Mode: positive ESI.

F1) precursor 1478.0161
95.086 91 C7H11+
97.102 33
109.102 36
121.102 39
135.117 33
176.994 42 C3H7NaO5P+
256.960 131 C3H8NaO8P2+
263.239 31
265.255 93 C18H33O+
274.971 999 C3H10NaO9P2+
601.523 478
603.539 524
875.489 39
877.503 32
What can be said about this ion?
Tentatively the lipid CL 72:5 (C81H148O17P2, [M+Na]+). Estimated probability 0.58. Retention time: 25.6 min.

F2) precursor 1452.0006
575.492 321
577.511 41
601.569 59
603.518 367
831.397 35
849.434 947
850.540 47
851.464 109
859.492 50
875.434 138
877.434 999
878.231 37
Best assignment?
Ion formula probably C79H146NaO17P2+. This scan alone may not settle the call. Much of the strong signal is not assigned to this ion. Retention time: 25.7 min.

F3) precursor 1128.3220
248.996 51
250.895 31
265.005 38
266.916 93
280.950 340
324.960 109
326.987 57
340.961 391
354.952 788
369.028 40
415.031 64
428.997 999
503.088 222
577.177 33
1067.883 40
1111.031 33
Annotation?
Reads as siloxane background ion. This scan alone may not settle the call. Estimated probability 0.93. Retention time: 25.7 min.

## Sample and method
Source: Homo sapiens
Acquired on: LTQ Orbitrap Velos
Preparation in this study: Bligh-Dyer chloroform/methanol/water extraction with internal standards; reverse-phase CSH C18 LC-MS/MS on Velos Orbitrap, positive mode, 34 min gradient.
Sample: treatment: GFP plasmid; strain: HEK293T; time: 48 h; material: cells
Data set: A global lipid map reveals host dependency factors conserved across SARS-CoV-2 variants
